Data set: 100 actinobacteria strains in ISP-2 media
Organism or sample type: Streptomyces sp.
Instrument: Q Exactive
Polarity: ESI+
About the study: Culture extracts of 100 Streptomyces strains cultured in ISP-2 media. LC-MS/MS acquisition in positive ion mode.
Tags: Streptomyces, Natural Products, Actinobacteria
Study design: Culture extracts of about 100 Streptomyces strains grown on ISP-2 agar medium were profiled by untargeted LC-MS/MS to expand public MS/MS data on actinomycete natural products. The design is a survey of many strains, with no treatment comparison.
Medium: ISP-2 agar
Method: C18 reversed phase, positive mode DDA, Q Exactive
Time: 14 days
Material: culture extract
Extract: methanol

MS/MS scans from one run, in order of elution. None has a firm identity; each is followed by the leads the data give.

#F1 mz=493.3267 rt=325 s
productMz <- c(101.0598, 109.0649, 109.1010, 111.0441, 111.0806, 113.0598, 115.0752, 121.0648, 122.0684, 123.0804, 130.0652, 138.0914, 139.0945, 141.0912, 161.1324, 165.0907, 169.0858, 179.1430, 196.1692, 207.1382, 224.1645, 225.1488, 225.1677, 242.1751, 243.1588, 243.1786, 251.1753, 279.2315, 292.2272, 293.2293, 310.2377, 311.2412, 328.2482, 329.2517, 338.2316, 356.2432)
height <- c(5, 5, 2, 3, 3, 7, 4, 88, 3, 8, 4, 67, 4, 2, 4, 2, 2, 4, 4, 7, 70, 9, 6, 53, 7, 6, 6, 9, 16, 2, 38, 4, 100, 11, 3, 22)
assignment <- c("C5H9O2+", "C7H9O+", NA, NA, NA, "C6H9O2+", "C6H11O2+", "C8H9O+", NA, "C8H11O+", "C9H8N+", "C8H12NO+", NA, NA, NA, NA, NA, NA, NA, "C13H19O2+", "C13H22NO2+", "C13H21O3+", NA, "C13H24NO3+", "C13H23O4+", NA, "C14H23N2O2+", "C18H31O2+", "C18H30NO2+", NA, "C18H32NO3+", NA, "C18H34NO4+", NA, NA, "C19H34NO5+")
-> Best ion formula, uncertain: C27H45N2O6+.

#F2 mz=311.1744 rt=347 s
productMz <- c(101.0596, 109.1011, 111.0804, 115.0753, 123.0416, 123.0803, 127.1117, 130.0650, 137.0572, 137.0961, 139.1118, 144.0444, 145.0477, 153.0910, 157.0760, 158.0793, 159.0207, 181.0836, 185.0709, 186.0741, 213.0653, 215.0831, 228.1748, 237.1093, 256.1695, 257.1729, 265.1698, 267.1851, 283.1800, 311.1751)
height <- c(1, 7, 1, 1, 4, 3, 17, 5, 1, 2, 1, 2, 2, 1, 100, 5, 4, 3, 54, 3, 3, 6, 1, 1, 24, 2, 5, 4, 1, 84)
assignment <- c(NA, "C8H13+", NA, NA, NA, NA, "C8H15O+", "C9H8N+", NA, NA, NA, NA, NA, NA, "C10H9N2+", NA, NA, NA, "C11H9N2O+", NA, NA, NA, NA, NA, "C17H22NO+ (C2HNO lost)", NA, "C18H21N2+ (CH2O2 lost)", NA, NA, "precursor")
-> Best ion formula, uncertain: C19H23N2O2+. Another ion of the same compound would help confirm this.

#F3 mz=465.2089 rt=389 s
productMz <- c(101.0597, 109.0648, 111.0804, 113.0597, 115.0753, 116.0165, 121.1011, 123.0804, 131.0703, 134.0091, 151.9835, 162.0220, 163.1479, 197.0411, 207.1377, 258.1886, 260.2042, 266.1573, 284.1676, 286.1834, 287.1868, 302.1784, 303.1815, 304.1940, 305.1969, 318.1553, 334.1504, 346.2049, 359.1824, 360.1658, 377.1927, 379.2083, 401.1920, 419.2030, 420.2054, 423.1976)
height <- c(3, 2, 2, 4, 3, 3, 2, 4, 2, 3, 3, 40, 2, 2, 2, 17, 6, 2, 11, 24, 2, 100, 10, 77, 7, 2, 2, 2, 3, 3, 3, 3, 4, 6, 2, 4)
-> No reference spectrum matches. Ranked ion formulas (unconfirmed): C20H37N2O6S2+, score 0.12.

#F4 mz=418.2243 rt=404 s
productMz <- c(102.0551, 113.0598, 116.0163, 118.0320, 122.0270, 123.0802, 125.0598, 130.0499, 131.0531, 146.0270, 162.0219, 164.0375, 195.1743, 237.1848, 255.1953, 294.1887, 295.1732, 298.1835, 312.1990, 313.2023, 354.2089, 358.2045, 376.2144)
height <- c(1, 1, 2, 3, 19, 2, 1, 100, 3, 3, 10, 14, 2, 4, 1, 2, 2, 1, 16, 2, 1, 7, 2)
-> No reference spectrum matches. Ranked ion formulas (unconfirmed): C20H36NO6S+, score 0.39. Fragments with one fitting formula: 130.0499 C5H8NO3+.

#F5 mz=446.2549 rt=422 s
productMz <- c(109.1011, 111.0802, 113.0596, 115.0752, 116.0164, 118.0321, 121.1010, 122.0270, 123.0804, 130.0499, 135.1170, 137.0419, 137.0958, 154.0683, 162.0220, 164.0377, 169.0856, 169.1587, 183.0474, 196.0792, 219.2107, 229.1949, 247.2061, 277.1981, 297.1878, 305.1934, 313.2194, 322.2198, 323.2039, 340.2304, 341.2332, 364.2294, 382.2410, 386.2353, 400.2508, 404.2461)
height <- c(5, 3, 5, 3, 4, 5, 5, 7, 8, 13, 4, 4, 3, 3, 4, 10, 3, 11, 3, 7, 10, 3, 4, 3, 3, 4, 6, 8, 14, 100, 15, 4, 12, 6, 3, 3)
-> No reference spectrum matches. Ranked ion formulas (unconfirmed): C22H40NO6S+, score 0.34. Fragments with one fitting formula: 130.0499 C5H8NO3+, 121.1010 C9H13+.

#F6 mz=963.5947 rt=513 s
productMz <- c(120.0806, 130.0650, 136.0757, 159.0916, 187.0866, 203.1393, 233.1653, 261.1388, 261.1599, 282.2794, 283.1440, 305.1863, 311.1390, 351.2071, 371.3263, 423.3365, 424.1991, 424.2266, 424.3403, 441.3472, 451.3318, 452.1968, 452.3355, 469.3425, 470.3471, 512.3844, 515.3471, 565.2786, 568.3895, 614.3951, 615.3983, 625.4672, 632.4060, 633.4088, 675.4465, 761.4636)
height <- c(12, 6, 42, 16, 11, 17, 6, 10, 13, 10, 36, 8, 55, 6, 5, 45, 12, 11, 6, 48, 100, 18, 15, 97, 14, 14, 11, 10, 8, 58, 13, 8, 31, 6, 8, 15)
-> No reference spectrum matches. Formula: undetermined. Fragments with one fitting formula: 159.0916 C10H11N2+, 136.0757 C8H10NO+, 130.0650 C9H8N+, 120.0806 C8H10N+.
